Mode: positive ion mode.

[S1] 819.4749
strong (>30%): 421.2322
medium (5-30%): 138.0589 146.9978 162.1410 184.0734 184.0954 244.1238 267.3338 335.2569 339.2874 399.2664 401.2550 419.1772 422.2356 469.2686 474.3040 518.3292 542.4994 555.2501 571.3599 [C27H56O10P+] 589.3159 666.4809
Annotation: [2M+Na]+ of C18H39O7P; probably Tri(butoxyethyl)phosphate, CCCCOCCOP(=O)(OCCOCCCC)OCCOCCCC or a near isomer. Another ion of the same compound would help confirm this. Estimated probability 0.71. tR 7.1 min.

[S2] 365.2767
strong (>30%): 240.2325 [C15H30NO+] 307.2731
medium (5-30%): 95.0864 [C7H11+] 110.0695 123.0665 126.0507 133.1032 136.0770 148.0818 183.1681 200.1361 217.1574 [C13H22NaO+] 240.2843 241.2352 242.2326 258.0962 262.1165 262.2086 263.2216 266.0966 307.2054 365.2810 [C19H38N2NaO3+ (precursor)]
Annotation: [M+Na]+ of C19H38N2O3; a weak lead is Lauramidopropyl betaine, CCCCCCCCCCCC(=O)NCCC[N+](C)(C)CC(=O)[O-] or something close to it. Likely class: Carboxylic acids and derivatives. Estimated probability 0.61. tR 5.5 min.
Ranked candidates for C19H38N2O3 [M+Na]+: Lauramidopropyl betaine, CCCCCCCCCCCC(=O)NCCC[N+](C)(C)CC(=O)[O-] (0.61) | other (0.39)

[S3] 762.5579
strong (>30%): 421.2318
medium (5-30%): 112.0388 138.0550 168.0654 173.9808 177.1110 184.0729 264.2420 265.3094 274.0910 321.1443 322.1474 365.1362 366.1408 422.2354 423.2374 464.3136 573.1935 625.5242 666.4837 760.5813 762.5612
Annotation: Fragments with one fitting formula: 112.0388 C5H6NO2+. tR 7.1 min.

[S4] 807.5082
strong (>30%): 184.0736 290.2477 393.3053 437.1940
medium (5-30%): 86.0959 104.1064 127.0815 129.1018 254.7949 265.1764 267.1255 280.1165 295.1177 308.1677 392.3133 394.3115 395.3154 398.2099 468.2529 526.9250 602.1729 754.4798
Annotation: Fragments with one fitting formula: 104.1064 C5H14NO+, 86.0959 C5H12N+. tR 6.1 min.

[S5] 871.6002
strong (>30%): 666.4865 667.4726 725.5524 726.5562
medium (5-30%): 184.0723 300.1794 425.0876 542.4883 544.5231 [C37H68O2+•] 609.5016 611.8351 695.0129 702.4589 703.5446 725.4921 [C39H75KO7P+] 725.6592 727.5575 730.6499 746.3051 751.5603 813.5421 869.5825
Annotation: Ion formula probably C50H89KO7P+. Another ion of the same compound would help confirm this. Estimated probability 0.53. tR 8.3 min.

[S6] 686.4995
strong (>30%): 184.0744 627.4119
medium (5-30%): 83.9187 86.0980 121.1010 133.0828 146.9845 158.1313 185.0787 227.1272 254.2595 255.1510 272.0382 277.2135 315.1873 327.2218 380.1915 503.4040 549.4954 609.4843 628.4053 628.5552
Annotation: Fragments with one fitting formula: 121.1010 C9H13+. tR 9.0 min.

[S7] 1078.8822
strong (>30%): 725.5539 [C49H73O4+] 726.5588 [C49H74O4+•]
medium (5-30%): 184.0725 548.1434 666.3397 666.4782 667.4763 [C45H63O4+] 723.5484 725.6533 727.5574 [C48H73NO4+•] 728.5557
weak (<5%): 226.1181 476.0409 563.4871 668.4756 669.4941 686.2004 703.5542 724.0190 726.2834 728.6021 896.6749 [C58H90NO6+]
Annotation: Ion formula probably C71H116NO6+. Estimated probability 0.58. tR 7.9 min.

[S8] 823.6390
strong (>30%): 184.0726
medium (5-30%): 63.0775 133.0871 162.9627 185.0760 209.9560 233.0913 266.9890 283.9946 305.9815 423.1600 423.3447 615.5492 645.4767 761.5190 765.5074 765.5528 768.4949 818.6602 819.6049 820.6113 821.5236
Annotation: Tentatively the lipid PC O-40:5 (C48H88NO7P, [M+H]+). The selected precursor is its M+1 isotope peak. Estimated probability 0.64. tR 9.1 min.

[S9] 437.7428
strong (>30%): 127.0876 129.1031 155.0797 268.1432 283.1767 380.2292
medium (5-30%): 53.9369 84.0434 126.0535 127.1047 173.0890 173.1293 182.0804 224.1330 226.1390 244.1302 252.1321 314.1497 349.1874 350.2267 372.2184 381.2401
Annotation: Fragments with one fitting formula: 129.1031 C6H13N2O+, 127.0876 C6H11N2O+. tR 2.4 min.

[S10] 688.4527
strong (>30%): 184.0727
medium (5-30%): 86.0981 110.9932 [CH3O6+] 124.9970 125.0970 [C8H13O+] 162.9441 165.1209 185.0810 [C9H13O4+] 186.0755 315.2042 315.2713 401.2663 [C18H42O7P+] 497.4067 505.3861 [C31H53O5+] 549.4824 550.4839 [C34H64NO4+] 551.4763 627.3810 629.3806 [C33H58O9P+ (loss of C3H9N)] 630.3899 686.5020 688.4625 [C36H67NO9P+ (precursor)]
Annotation: Likely formula C36H68NO10P ([M+H-H2O]+, ion C36H67NO9P+). Likely class: Glycerophospholipids. Estimated probability 0.75. tR 8.5 min.

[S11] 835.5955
strong (>30%): 184.0735
medium (5-30%): 86.0957 [C5H12N+] 95.0854 [C7H11+] 99.1194 146.9781 147.9877 151.1482 [C11H19+] 185.0767 245.0193 452.4221 563.5118 [C35H67N2O3+] 623.6058 [C39H79N2O3+] 649.5133 651.5289 725.5428 768.4861 775.5196 [C44H74NO8P+•] 776.5461 778.5302 832.5859 833.5728 835.5920 [C47H84N2O8P+ (precursor)]
Annotation: Ion formula probably C47H84N2O8P+. Likely class: Glycerophospholipids. Estimated probability 0.81. tR 9.1 min.

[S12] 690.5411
strong (>30%): 184.0726
medium (5-30%): 83.0848 [C6H11+] 91.0305 105.1068 124.9981 146.9825 166.9216 176.0819 185.0766 186.0805 224.8853 289.1177 313.2802 483.4692 503.4101 504.5124 [C34H66NO+] 505.3924 522.2673 523.3673 627.4123 628.4279 629.4084
Annotation: Likely the lipid PC O-30:1 (C38H76NO7P, [M+H]+). Estimated probability 0.80. tR 9.1 min.

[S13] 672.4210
strong (>30%): 184.0734 489.3539 613.3410
medium (5-30%): 86.0959 [C5H12N+] 89.0592 138.0657 168.0638 [C6H11NNaO3+] 173.1608 201.0820 204.0925 205.0963 [C7H19NaO3P+] 312.2922 316.2497 [C17H34NO4+] 357.0979 386.0699 457.2543 [C20H42O9P+] 462.2755 463.8197 490.3558 499.3104 501.3113 [C30H46O4P+] 614.3561
Annotation: Ion formula probably C33H64NNaO9P+. Estimated probability 0.65. tR 7.9 min.

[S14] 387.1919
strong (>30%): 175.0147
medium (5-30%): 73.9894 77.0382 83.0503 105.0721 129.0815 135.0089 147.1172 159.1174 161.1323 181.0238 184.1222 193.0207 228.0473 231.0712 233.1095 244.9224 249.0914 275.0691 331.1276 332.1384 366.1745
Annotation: Fragments with one fitting formula: 161.1323 C12H17+, 159.1174 C12H15+, 147.1172 C11H15+, 77.0382 C6H5+. tR 6.0 min.

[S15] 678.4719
strong (>30%): 184.0733
medium (5-30%): 124.9927 125.0772 144.0387 183.0745 184.1109 185.0724 186.0805 285.1264 337.1595 345.1417 376.1744 [C13H31NO9P+] 403.2723 433.1847 498.4364 512.3255 535.4658 547.3857 620.4471 666.6382 676.3917 678.4766 [C35H69NO9P+ (precursor)]
Annotation: Ion formula probably C35H69NO9P+. Estimated probability 0.58. tR 8.7 min.

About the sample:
Sample origin: Homo sapiens
MS platform: maXis
Method: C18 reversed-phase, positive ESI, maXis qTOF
Material: sputum
Dataset: Cross Sectional CF Sputum Samples
MassIVE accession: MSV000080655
